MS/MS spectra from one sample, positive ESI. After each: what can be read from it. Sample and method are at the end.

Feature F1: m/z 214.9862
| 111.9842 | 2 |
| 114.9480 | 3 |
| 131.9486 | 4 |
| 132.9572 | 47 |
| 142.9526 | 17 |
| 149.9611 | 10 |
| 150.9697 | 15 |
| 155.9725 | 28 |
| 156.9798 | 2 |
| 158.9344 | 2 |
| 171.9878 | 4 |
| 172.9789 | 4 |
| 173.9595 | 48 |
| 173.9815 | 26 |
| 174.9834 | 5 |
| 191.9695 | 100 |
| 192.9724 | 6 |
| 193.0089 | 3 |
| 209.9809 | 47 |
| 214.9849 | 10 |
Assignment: Likely inorganic or metal-containing ion. Estimated probability 0.80. RT 878 s.

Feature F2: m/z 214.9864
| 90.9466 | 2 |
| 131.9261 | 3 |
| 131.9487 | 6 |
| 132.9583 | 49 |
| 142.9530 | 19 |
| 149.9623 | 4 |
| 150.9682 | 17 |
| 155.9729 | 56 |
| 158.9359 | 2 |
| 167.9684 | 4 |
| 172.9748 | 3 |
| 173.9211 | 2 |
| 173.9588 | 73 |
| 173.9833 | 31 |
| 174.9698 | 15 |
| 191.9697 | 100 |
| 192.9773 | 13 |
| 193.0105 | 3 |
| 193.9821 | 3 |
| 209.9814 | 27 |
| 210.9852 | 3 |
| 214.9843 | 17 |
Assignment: Likely inorganic or metal-containing ion. Estimated probability 0.80. RT 882 s.

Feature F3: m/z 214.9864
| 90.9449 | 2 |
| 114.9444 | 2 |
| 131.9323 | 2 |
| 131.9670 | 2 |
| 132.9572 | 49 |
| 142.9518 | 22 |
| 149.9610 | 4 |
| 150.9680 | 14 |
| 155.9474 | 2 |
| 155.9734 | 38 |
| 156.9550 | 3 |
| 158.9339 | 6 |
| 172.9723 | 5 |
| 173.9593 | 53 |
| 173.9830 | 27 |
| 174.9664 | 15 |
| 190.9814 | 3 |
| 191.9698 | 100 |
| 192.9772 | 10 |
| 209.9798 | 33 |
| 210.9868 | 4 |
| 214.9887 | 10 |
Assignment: Likely inorganic or metal-containing ion. Estimated probability 0.80. RT 881 s.

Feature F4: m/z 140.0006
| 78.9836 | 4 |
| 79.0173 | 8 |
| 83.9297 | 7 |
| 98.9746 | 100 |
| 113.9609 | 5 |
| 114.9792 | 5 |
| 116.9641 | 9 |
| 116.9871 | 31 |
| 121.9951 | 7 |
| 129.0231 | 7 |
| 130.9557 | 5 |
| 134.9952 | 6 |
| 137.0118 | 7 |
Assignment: Likely inorganic or metal-containing ion. Estimated probability 0.80. RT 882 s.

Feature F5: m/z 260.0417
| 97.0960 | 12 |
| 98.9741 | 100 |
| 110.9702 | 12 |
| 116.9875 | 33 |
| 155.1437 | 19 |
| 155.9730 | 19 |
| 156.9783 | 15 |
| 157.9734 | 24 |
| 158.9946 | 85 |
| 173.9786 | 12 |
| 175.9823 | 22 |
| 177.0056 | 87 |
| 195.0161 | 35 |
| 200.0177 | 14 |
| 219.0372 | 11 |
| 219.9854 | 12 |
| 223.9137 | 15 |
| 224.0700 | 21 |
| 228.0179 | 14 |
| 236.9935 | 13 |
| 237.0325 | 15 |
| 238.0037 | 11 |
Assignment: Likely calcium adduct ion: CaC8H14NO6+. This scan alone may not settle the call. Estimated probability 0.89. RT 884 s.

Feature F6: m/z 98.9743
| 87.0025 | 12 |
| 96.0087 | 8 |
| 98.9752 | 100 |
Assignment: Tentative composition H3O4S+. Possibly formed in the source. RT 881 s.

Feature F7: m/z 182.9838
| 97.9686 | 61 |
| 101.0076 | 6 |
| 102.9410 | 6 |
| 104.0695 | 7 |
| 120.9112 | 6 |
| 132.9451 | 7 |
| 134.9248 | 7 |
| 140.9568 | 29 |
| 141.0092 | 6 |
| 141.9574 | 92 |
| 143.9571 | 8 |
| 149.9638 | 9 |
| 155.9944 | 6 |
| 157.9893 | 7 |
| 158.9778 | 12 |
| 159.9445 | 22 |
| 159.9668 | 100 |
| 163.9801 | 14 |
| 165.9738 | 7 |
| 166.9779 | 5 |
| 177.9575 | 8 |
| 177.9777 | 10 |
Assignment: Likely inorganic or metal-containing ion. This scan alone may not settle the call. Estimated probability 0.78. RT 885 s.

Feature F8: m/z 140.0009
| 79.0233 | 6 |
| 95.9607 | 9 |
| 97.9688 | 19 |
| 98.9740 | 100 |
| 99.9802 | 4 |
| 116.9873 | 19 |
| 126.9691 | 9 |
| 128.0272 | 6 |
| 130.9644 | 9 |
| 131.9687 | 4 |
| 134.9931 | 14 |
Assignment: Likely inorganic or metal-containing ion. Estimated probability 0.80. RT 880 s.

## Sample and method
Organism: Mus musculus
Instrument: maXis
Title: CalTech murine model autism study
Tags: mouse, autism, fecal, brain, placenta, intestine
